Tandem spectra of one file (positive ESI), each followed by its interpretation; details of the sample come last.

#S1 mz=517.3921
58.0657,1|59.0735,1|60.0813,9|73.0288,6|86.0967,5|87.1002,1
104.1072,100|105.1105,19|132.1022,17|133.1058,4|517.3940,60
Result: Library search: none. No formula scored well. By mass alone: 104.1072 C5H14NO+, 73.0288 C3H5O2+, 60.0813 C3H10N+. Often a marker: 104.1072 (choline); isomers are possible. RT = 578 s

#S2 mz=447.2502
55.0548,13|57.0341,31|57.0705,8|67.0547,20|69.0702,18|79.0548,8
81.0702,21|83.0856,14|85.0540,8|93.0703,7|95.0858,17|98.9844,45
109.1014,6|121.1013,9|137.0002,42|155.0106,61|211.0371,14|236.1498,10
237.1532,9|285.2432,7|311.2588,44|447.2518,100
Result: C27H36NaO4+; most likely C27H36O4 as [M+Na]+. No structure assigned. Class: Prenol lipids. This ion alone may not settle the call. RT = 560 s.
Peaks: 55.0548 C4H7+; 57.0341 C3H5O+; 57.0705 C4H9+; 67.0547 C5H7+; 69.0702 C5H9+; 79.0548 C6H7+; 81.0702 C6H9+; 83.0856 C6H11+; 93.0703 C7H9+; 95.0858 C7H11+; 109.1014 C8H13+; 121.1013 C9H13+; 211.0371 C11H8NaO3+; 447.2518 C27H36NaO4+ precursor

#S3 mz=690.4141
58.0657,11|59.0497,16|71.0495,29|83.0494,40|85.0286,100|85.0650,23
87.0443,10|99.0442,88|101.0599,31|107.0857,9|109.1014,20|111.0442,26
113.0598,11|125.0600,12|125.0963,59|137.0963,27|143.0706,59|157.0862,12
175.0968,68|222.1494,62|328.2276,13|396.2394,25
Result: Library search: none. Tentative formulas, best first: C38H61NO8P+ 0.21. By mass alone: 109.1014 C8H13+, 107.0857 C8H11+, 87.0443 C4H7O2+, 85.0286 C4H5O2+, 71.0495 C4H7O+, 59.0497 C3H7O+, 58.0657 C3H8N+. RT = 571 s

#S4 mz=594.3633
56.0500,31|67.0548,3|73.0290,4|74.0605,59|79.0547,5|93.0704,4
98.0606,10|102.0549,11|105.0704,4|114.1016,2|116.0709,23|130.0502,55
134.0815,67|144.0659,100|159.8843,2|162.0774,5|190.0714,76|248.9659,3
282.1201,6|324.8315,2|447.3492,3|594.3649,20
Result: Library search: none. Tentative formulas, best first: C32H52NO9+ 0.50. By mass alone: 144.0659 C6H10NO3+, 134.0815 C5H12NO3+, 130.0502 C5H8NO3+, 116.0709 C5H10NO2+, 102.0549 C4H8NO2+, 98.0606 C5H8NO+, 79.0547 C6H7+, 74.0605 C3H8NO+, 56.0500 C3H6N+. RT = 571 s

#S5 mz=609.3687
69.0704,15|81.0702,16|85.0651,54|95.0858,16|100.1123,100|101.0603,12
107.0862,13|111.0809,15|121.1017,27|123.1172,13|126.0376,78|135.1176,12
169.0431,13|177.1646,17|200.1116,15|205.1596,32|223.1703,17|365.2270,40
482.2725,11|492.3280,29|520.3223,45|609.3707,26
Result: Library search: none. No formula scored well. By mass alone: 135.1176 C10H15+, 123.1172 C9H15+, 121.1017 C9H13+, 111.0809 C7H11O+, 107.0862 C8H11+, 101.0603 C5H9O2+, 100.1123 C6H14N+, 95.0858 C7H11+, 81.0702 C6H9+, 69.0704 C5H9+. RT = 555 s

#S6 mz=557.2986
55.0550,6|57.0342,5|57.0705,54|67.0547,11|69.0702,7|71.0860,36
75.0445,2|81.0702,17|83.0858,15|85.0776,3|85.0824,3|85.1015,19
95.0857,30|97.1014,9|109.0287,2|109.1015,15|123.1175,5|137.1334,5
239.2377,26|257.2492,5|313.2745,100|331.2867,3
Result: Likely the lipid SQMG 16:0 (C25H48O11S, [M+H]+). RT = 564 s.
Peaks: 55.0550 C4H7+; 57.0342 C3H5O+; 57.0705 C4H9+; 67.0547 C5H7+; 69.0702 C5H9+; 71.0860 C5H11+; 81.0702 C6H9+; 83.0858 C6H11+; 85.1015 C6H13+; 95.0857 C7H11+; 97.1014 C7H13+; 109.1015 C8H13+; 123.1175 C9H15+; 137.1334 C10H17+; 239.2377 C16H31O+; 257.2492 C16H33O2+; 313.2745 C19H37O3+

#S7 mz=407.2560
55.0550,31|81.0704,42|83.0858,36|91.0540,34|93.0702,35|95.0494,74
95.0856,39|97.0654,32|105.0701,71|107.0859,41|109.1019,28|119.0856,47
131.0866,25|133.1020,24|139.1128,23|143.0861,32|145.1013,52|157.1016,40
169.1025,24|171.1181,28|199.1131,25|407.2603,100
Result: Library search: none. Tentative formulas, best first: C20H40O6P+ 0.52; C27H35O3+ 0.26; C22H35N2O5+ 0.09. Top candidate: [M+H]+ of C20H39O6P. Assuming C20H40O6P+: peaks explained: 199.1131 C14H15O+, 171.1181 C13H15+, 169.1025 C13H13+, 157.1016 C12H13+, 145.1013 C11H13+, 143.0861 C11H11+, 139.1128 C9H15O+, 133.1020 C10H13+, 131.0866 C10H11+, 119.0856 C9H11+, 109.1019 C8H13+, 107.0859 C8H11+, 105.0701 C8H9+, 97.0654 C6H9O+, 95.0856 C7H11+, 95.0494 C6H7O+, 93.0702 C7H9+, 91.0540 C7H7+, 83.0858 C6H11+, 81.0704 C6H9+, 55.0550 C4H7+. RT = 565 s

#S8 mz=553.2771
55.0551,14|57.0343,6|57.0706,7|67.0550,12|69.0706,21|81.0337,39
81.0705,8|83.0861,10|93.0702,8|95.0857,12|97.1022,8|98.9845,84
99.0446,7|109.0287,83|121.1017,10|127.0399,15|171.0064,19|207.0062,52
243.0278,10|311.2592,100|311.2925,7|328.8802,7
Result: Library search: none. Tentative formulas, best first: C25H46O11P+ 0.19. By mass alone: 127.0399 C6H7O3+, 121.1017 C9H13+, 99.0446 C5H7O2+, 97.1022 C7H13+, 95.0857 C7H11+, 93.0702 C7H9+, 83.0861 C6H11+, 81.0705 C6H9+, 69.0706 C5H9+, 67.0550 C5H7+, 57.0706 C4H9+, 57.0343 C3H5O+, 55.0551 C4H7+. RT = 553 s

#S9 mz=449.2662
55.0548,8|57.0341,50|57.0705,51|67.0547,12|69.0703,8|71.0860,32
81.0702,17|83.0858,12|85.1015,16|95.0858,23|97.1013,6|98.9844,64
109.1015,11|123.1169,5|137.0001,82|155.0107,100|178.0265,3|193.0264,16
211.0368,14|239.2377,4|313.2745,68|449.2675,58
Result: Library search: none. Tentative formulas, best first: C22H42O7P+ 0.28. By mass alone: 109.1015 C8H13+, 97.1013 C7H13+, 95.0858 C7H11+, 85.1015 C6H13+, 83.0858 C6H11+, 81.0702 C6H9+, 71.0860 C5H11+, 69.0703 C5H9+, 67.0547 C5H7+, 57.0705 C4H9+, 57.0341 C3H5O+, 55.0548 C4H7+. RT = 578 s

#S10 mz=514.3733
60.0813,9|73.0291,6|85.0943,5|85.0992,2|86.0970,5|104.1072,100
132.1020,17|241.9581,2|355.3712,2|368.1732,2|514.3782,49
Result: [M+H]+ of C28H51NO7; a weak lead is LDGCC 18:2, CCCCCC=CCC=CCCCCCCCC(=O)OCC(O)COC(OCC[N+](C)(C)C)C(=O)[O-] or something close to it. Class: Fatty Acyls. RT = 568 s.
Possible structures for C28H51NO7 [M+H]+ (probability): LDGCC 18:2, CCCCCC=CCC=CCCCCCCCC(=O)OCC(O)COC(OCC[N+](C)(C)C)C(=O)[O-] 0.53; none of these 0.47
Peaks: 60.0813 C3H10N+; 73.0291 C3H5O2+; 86.0970 C5H12N+; 104.1072 C5H14NO+; 132.1020 C6H14NO2+; 514.3782 C28H52NO7+ precursor

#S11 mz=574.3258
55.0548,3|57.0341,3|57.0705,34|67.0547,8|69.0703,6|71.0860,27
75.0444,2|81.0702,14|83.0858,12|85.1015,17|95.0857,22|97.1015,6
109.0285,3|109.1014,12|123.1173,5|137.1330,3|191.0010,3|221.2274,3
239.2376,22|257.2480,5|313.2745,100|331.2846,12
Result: A weak lead: SQMG 16:0, C25H48O11S, [M+NH4]+. RT = 566 s.
Peaks: 57.0705 C4H9+; 67.0547 C5H7+; 69.0703 C5H9+; 71.0860 C5H11+; 81.0702 C6H9+; 83.0858 C6H11+; 85.1015 C6H13+; 95.0857 C7H11+; 97.1015 C7H13+; 109.1014 C8H13+; 123.1173 C9H15+; 239.2376 C16H31O+; 257.2480 C16H33O2+; 313.2745 C19H37O3+; 331.2846 C19H39O4+

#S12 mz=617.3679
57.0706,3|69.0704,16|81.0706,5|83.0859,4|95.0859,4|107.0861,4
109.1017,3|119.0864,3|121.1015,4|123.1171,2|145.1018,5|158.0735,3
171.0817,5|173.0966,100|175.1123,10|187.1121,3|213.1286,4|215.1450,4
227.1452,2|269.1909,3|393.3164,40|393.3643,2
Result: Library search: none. Tentative formulas, best first: C35H53O9+ 0.50. By mass alone: 69.0704 C5H9+. RT = 575 s

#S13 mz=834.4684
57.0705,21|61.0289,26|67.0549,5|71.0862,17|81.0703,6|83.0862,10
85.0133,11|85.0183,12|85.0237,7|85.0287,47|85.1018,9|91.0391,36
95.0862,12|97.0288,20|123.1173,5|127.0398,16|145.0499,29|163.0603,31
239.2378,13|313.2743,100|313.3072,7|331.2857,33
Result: C37H72NO19+; most likely C37H68O19 as [M+NH4]+. No structure assigned. Class: Glycerolipids. RT = 553 s.
Peaks: 57.0705 C4H9+; 61.0289 C2H5O2+; 67.0549 C5H7+; 71.0862 C5H11+; 81.0703 C6H9+; 83.0862 C6H11+; 85.0287 C4H5O2+; 85.1018 C6H13+; 91.0391 C3H7O3+; 95.0862 C7H11+; 97.0288 C5H5O2+; 123.1173 C9H15+; 127.0398 C6H7O3+; 145.0499 C6H9O4+; 163.0603 C6H11O5+; 239.2378 C16H31O+; 313.2743 C19H37O3+; 331.2857 C19H39O4+

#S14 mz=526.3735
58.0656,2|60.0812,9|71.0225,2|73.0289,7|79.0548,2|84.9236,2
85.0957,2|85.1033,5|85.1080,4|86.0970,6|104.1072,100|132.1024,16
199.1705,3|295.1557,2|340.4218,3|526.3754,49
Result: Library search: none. Tentative formulas, best first: C29H52NO7+ 0.61. Top candidate: [M+H]+ of C29H51NO7. Assuming C29H52NO7+: main product ions: 132.1024 C6H14NO2+, 104.1072 C5H14NO+, 86.0970 C5H12N+, 73.0289 C3H5O2+, 60.0812 C3H10N+. RT = 569 s

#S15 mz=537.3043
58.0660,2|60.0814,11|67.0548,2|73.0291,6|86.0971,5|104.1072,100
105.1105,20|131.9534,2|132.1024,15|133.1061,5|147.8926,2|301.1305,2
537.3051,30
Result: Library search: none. No formula scored well. By mass alone: 132.1024 C6H14NO2+, 104.1072 C5H14NO+, 73.0291 C3H5O2+, 60.0814 C3H10N+. Often a marker: 104.1072 (choline); isomers are possible. RT = 558 s

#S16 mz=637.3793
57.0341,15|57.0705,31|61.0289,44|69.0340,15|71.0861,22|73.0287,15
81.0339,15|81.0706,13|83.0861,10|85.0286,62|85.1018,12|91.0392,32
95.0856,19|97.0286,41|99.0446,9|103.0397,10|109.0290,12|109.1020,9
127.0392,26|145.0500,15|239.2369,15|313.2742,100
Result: Ion formula probably C31H57O13+. RT = 563 s.
Peaks: 57.0341 C3H5O+; 57.0705 C4H9+; 61.0289 C2H5O2+; 69.0340 C4H5O+; 71.0861 C5H11+; 73.0287 C3H5O2+; 81.0339 C5H5O+; 81.0706 C6H9+; 83.0861 C6H11+; 85.0286 C4H5O2+; 85.1018 C6H13+; 91.0392 C3H7O3+; 95.0856 C7H11+; 97.0286 C5H5O2+; 99.0446 C5H7O2+; 103.0397 C4H7O3+; 109.0290 C6H5O2+; 109.1020 C8H13+; 127.0392 C6H7O3+; 145.0500 C6H9O4+; 239.2369 C16H31O+; 313.2742 C19H37O3+

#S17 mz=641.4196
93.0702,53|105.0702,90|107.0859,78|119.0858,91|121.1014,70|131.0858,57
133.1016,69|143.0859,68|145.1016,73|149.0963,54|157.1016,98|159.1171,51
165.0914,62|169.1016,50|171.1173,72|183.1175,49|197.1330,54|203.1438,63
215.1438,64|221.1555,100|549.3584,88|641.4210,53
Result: Ion formula probably C42H57O5+. This scan alone may not settle the call. RT = 570 s.
Peaks: 93.0702 C7H9+; 105.0702 C8H9+; 107.0859 C8H11+; 119.0858 C9H11+; 121.1014 C9H13+; 131.0858 C10H11+; 133.1016 C10H13+; 143.0859 C11H11+; 145.1016 C11H13+; 149.0963 C10H13O+; 157.1016 C12H13+; 159.1171 C12H15+; 165.0914 C10H13O2+; 169.1016 C13H13+; 171.1173 C13H15+; 183.1175 C14H15+; 197.1330 C15H17+; 203.1438 C14H19O+; 215.1438 C15H19O+; 221.1555 C14H21O2+; 549.3584 C35H49O5+ (C7H8 lost); 641.4210 C42H57O5+ precursor

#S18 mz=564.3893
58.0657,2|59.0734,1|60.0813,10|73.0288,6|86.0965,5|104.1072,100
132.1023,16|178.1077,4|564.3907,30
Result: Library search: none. Tentative formulas, best first: C32H54NO7+ 0.76. Assuming C32H54NO7+: assigned ions: 132.1023 C6H14NO2+, 104.1072 C5H14NO+, 86.0965 C5H12N+, 73.0288 C3H5O2+, 60.0813 C3H10N+. RT = 569 s

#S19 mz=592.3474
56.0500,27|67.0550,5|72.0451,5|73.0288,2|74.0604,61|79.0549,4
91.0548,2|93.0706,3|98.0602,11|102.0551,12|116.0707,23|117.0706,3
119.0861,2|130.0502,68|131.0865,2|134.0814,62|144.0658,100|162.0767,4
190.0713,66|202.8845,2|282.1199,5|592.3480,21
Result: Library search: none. Tentative formulas, best first: C32H50NO9+ 0.35. By mass alone: 144.0658 C6H10NO3+, 134.0814 C5H12NO3+, 130.0502 C5H8NO3+, 116.0707 C5H10NO2+, 102.0551 C4H8NO2+, 74.0604 C3H8NO+, 67.0550 C5H7+, 56.0500 C3H6N+. RT = 564 s

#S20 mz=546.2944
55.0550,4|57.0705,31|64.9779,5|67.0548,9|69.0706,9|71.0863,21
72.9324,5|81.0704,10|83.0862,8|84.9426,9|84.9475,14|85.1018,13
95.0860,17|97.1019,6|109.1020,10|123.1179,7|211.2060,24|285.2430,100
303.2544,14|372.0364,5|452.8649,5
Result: C23H48NO11S+; most likely C23H44O11S as [M+NH4]+. No structure assigned. Class: Glycerolipids. RT = 542 s.
Peaks: 55.0550 C4H7+; 57.0705 C4H9+; 67.0548 C5H7+; 69.0706 C5H9+; 71.0863 C5H11+; 81.0704 C6H9+; 83.0862 C6H11+; 85.1018 C6H13+; 95.0860 C7H11+; 97.1019 C7H13+; 109.1020 C8H13+; 123.1179 C9H15+; 211.2060 C14H27O+; 285.2430 C17H33O3+; 303.2544 C17H35O4+

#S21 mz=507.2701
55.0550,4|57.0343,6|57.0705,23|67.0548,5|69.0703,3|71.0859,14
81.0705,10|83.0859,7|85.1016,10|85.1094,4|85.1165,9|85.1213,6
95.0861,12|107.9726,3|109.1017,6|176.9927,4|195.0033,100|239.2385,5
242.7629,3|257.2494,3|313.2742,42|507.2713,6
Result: Likely the lipid LPG 16:0 (C22H45O9P, [M+Na]+). RT = 574 s.
Peaks: 57.0343 C3H5O+; 57.0705 C4H9+; 67.0548 C5H7+; 71.0859 C5H11+; 81.0705 C6H9+; 83.0859 C6H11+; 85.1016 C6H13+; 95.0861 C7H11+; 109.1017 C8H13+; 176.9927 C3H7NaO5P+; 195.0033 C3H9NaO6P+; 239.2385 C16H31O+; 313.2742 C19H37O3+; 507.2713 C22H45NaO9P+ precursor

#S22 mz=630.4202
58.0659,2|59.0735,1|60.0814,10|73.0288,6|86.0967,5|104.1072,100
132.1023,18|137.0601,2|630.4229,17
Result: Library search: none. Tentative formulas, best first: C33H60NO10+ 0.37. By mass alone: 104.1072 C5H14NO+, 86.0967 C5H12N+, 73.0288 C3H5O2+, 60.0814 C3H10N+. Often a marker: 104.1072 (choline); isomers are possible. RT = 562 s

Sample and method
Sample origin: Cyanobacteria
Instrument: Q Exactive
Method: Q Exactive positive, data-dependent top 28
Dataset: Cyanobacteria 2286 metabolomics on Q Exactive
MassIVE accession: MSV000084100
